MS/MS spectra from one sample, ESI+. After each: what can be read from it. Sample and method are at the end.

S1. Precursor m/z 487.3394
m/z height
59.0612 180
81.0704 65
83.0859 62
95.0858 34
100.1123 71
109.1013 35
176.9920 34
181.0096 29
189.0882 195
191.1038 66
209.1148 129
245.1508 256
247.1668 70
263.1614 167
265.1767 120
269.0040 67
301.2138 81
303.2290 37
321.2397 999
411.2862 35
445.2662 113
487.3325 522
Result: Low-mass fragments fit 100.1123 C6H14N+, 83.0859 C6H11+, 81.0704 C6H9+. It comes off at 342 s.

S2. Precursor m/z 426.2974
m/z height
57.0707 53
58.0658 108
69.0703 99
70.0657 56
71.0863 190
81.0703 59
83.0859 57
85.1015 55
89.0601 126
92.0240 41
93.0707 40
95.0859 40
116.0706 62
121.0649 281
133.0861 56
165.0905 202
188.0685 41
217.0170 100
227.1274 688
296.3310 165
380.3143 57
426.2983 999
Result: Tentative composition C25H41NNaO3+. Likely class: Carboxylic acids and derivatives. This ion alone may not settle the call. It comes off at 334 s.
Peak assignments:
- 426.2983 = precursor
- 188.0685 = C9H11NNaO2+
- 165.0905 = C10H13O2+
- 121.0649 = C8H9O+
- 116.0706 = C5H10NO2+
- 95.0859 = C7H11+
- 93.0707 = C7H9+
- 85.1015 = C6H13+
- 83.0859 = C6H11+
- 81.0703 = C6H9+
- 71.0863 = C5H11+
- 70.0657 = C4H8N+
- 69.0703 = C5H9+
- 58.0658 = C3H8N+
- 57.0707 = C4H9+

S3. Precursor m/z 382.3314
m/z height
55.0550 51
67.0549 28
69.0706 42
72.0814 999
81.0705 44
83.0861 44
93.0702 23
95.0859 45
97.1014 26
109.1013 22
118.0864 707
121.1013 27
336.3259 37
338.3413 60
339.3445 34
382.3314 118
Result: A weak lead: FA 18:1 amide of valine, C23H43NO3, [M+H]+. It comes off at 341 s.
Peak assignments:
- 382.3314 = precursor
- 118.0864 = C5H12NO2+
- 95.0859 = C7H11+
- 83.0861 = C6H11+
- 81.0705 = C6H9+
- 72.0814 = C4H10N+
- 69.0706 = C5H9+
- 55.0550 = C4H7+

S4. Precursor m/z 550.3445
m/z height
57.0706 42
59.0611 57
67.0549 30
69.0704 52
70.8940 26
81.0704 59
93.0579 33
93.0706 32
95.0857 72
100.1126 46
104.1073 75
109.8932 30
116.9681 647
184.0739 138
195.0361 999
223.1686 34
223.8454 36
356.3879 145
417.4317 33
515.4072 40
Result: Low-mass fragments fit 104.1073 C5H14NO+, 95.0857 C7H11+, 81.0704 C6H9+, 69.0704 C5H9+, 59.0611 C2H7N2+. It comes off at 335 s.

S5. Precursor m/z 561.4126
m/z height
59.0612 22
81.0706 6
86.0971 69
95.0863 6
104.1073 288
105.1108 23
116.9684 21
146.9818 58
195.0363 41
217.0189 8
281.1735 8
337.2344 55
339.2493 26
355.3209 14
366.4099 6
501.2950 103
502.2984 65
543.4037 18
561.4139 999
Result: Low-mass fragments fit 104.1073 C5H14NO+, 86.0971 C5H12N+. It comes off at 342 s.

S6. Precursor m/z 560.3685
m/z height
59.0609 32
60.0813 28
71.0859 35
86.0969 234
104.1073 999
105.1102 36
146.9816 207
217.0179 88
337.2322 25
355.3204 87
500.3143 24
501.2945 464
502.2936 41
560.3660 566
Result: Low-mass fragments fit 104.1073 C5H14NO+, 86.0969 C5H12N+. It comes off at 341 s.

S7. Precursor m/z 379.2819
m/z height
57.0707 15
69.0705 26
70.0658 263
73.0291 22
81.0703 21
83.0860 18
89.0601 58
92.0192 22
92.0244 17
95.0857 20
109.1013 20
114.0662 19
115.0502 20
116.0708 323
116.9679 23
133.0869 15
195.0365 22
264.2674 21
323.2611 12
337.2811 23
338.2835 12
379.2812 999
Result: Low-mass fragments fit 116.0708 C5H10NO2+, 115.0502 C4H7N2O2+, 114.0662 C4H8N3O+, 109.1013 C8H13+, 95.0857 C7H11+, 92.0244 C4H2N3+, 89.0601 C4H9O2+, 83.0860 C6H11+, 81.0703 C6H9+, 73.0291 C3H5O2+, 70.0658 C4H8N+, 69.0705 C5H9+. It comes off at 334 s.

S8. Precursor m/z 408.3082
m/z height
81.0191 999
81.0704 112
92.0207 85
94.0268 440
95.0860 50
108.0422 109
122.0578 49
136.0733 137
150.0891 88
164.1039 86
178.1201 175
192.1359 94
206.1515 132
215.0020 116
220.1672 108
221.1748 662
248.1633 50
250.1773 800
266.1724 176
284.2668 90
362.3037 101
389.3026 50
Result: Precursor loses CH2O2 to 362.3037. Low-mass fragments fit 95.0860 C7H11+, 81.0704 C6H9+. It comes off at 346 s.

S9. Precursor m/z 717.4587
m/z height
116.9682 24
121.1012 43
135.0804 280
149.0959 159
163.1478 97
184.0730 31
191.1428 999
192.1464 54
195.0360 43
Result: Likely Antioxidant TH-1790, Cc1cc(C(C)(C)C)c(O)c(C)c1Cn1c(=O)n(Cc2c(C)cc(C(C)(C)C)c(O)c2C)c(=O)n(Cc2c(C)cc(C(C)(C)C)c(O)c2C)c1=O (C42H57N3O6, [M+NH4]+). It comes off at 340 s.
Peak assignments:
- 191.1428 = C13H19O+ from *Cc1c(C)cc(C(C)(C)C)c(O)c1C
- 163.1478 = C12H19+
- 149.0959 = C10H13O+
- 135.0804 = C9H11O+
- 121.1012 = C9H13+
Structure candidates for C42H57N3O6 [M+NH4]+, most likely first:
- Antioxidant TH-1790, Cc1cc(C(C)(C)C)c(O)c(C)c1Cn1c(=O)n(Cc2c(C)cc(C(C)(C)C)c(O)c2C)c(=O)n(Cc2c(C)cc(C(C)(C)C)c(O)c2C)c1=O (0.81)
- not listed (0.19)

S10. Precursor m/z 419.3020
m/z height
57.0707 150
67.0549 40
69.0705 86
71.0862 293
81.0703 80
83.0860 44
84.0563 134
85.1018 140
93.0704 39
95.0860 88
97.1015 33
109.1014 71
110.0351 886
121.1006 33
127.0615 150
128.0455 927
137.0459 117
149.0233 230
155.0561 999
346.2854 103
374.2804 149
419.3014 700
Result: Low-mass fragments fit 137.0459 C5H5N4O+, 110.0351 C4H4N3O+, 109.1014 C8H13+, 95.0860 C7H11+, 85.1018 C6H13+, 84.0563 C3H6N3+, 81.0703 C6H9+, 71.0862 C5H11+, 69.0705 C5H9+. It comes off at 338 s.

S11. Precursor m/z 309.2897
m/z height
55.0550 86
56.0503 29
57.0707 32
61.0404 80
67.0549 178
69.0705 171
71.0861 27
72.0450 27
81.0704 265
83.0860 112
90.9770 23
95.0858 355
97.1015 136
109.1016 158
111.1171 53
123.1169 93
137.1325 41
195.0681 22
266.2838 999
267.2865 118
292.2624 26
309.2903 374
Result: Composition C19H37N2O+; not identified further. Likely class: Carboximidic acids and derivatives. It comes off at 339 s.
Peak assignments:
- 309.2903 = precursor
- 137.1325 = C10H17+
- 123.1169 = C9H15+
- 111.1171 = C8H15+
- 109.1016 = C8H13+
- 97.1015 = C7H13+
- 95.0858 = C7H11+
- 83.0860 = C6H11+
- 81.0704 = C6H9+
- 69.0705 = C5H9+
- 67.0549 = C5H7+
- 55.0550 = C4H7+

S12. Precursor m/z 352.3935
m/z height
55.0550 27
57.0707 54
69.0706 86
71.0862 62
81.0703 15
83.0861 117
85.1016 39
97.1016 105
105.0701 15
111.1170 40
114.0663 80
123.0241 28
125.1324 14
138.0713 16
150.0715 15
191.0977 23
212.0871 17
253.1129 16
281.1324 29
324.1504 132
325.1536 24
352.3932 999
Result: Tentative composition C24H50N+. It comes off at 347 s.
Peak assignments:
- 352.3932 = precursor
- 125.1324 = C9H17+
- 111.1170 = C8H15+
- 97.1016 = C7H13+
- 85.1016 = C6H13+
- 83.0861 = C6H11+
- 81.0703 = C6H9+
- 71.0862 = C5H11+
- 69.0706 = C5H9+
- 57.0707 = C4H9+
- 55.0550 = C4H7+

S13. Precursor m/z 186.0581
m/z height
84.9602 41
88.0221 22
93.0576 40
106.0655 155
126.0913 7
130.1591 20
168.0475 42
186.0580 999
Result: Tentative composition C8H12NO2S+. It comes off at 334 s.
Peak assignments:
- 186.0580 = precursor
- 168.0475 = C8H10NOS+
- 126.0913 = C7H12NO+
- 106.0655 = C7H8N+
- 93.0576 = C6H7N+•
- 88.0221 = C3H6NS+

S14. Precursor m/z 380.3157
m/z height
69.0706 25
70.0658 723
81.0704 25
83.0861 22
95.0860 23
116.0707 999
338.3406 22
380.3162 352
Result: A weak lead: FA 18:2 amide of valine, C23H41NO3, [M+H]+. It comes off at 331 s.
Peak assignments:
- 380.3162 = precursor
- 116.0707 = C5H10NO2+
- 70.0658 = C4H8N+

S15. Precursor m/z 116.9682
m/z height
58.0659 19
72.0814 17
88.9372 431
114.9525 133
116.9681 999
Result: Likely inorganic or metal-containing ion. It comes off at 332 s.

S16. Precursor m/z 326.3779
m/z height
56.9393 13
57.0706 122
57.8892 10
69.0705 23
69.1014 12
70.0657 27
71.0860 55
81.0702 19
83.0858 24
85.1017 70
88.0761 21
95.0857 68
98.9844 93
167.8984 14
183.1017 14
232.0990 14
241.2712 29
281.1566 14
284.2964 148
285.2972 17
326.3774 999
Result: Tentative composition C22H48N+. The call may need more than this one scan. It comes off at 346 s.

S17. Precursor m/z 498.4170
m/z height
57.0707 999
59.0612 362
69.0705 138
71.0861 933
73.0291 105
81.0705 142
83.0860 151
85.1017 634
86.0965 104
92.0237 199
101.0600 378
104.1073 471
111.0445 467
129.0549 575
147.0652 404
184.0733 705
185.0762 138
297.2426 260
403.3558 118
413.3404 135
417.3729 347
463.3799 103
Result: Low-mass fragments fit 129.0549 C6H9O3+, 111.0445 C6H7O2+, 104.1073 C5H14NO+, 101.0600 C5H9O2+, 86.0965 C5H12N+, 85.1017 C6H13+, 83.0860 C6H11+, 81.0705 C6H9+, 73.0291 C3H5O2+, 71.0861 C5H11+, 69.0705 C5H9+. It comes off at 331 s.

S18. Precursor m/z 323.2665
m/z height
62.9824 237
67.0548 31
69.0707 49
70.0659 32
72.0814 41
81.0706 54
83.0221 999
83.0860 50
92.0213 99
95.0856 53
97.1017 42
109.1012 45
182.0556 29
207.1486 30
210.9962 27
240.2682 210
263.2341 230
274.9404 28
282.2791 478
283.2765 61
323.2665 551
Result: Low-mass fragments fit 95.0856 C7H11+, 83.0860 C6H11+, 81.0706 C6H9+. It comes off at 345 s.

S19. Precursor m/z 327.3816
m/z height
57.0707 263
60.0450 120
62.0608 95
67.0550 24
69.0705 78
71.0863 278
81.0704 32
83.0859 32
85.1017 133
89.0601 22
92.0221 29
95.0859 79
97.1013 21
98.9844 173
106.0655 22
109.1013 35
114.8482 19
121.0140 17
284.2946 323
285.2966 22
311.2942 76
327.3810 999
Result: Low-mass fragments fit 109.1013 C8H13+, 106.0655 C7H8N+, 97.1013 C7H13+, 95.0859 C7H11+, 89.0601 C4H9O2+, 85.1017 C6H13+, 83.0859 C6H11+, 81.0704 C6H9+, 69.0705 C5H9+, 60.0450 C2H6NO+. It comes off at 335 s.

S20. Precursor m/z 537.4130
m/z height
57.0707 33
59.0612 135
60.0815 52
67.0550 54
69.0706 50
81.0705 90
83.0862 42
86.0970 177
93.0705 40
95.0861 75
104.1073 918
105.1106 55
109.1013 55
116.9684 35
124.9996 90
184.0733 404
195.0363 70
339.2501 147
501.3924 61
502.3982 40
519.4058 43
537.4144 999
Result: Low-mass fragments fit 109.1013 C8H13+, 104.1073 C5H14NO+, 95.0861 C7H11+, 86.0970 C5H12N+, 81.0705 C6H9+, 69.0706 C5H9+. It comes off at 345 s.

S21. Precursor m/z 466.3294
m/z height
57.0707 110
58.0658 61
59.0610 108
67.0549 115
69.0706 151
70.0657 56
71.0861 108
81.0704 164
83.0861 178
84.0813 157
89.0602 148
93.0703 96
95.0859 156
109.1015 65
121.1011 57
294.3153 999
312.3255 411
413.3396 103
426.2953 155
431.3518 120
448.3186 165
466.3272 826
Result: Low-mass fragments fit 121.1011 C9H13+, 109.1015 C8H13+, 95.0859 C7H11+, 93.0703 C7H9+, 89.0602 C4H9O2+, 84.0813 C5H10N+, 83.0861 C6H11+, 81.0704 C6H9+, 71.0861 C5H11+, 70.0657 C4H8N+, 69.0706 C5H9+, 67.0549 C5H7+, 59.0610 C2H7N2+, 58.0658 C3H8N+. It comes off at 345 s.

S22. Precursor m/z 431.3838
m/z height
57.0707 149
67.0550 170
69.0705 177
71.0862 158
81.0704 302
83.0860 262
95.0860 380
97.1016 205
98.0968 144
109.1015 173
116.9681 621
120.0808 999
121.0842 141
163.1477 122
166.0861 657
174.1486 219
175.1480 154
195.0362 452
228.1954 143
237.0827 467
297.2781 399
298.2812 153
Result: Low-mass fragments fit 120.0808 C8H10N+, 109.1015 C8H13+, 98.0968 C6H12N+, 97.1016 C7H13+, 95.0860 C7H11+, 83.0860 C6H11+, 81.0704 C6H9+, 71.0862 C5H11+, 69.0705 C5H9+. It comes off at 340 s.

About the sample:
Source: Homo sapiens
Mass spectrometer: Q-Exactive MS
Study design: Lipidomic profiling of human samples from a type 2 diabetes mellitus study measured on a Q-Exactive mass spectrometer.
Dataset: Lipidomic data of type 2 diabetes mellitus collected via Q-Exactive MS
Keywords: metabolomics
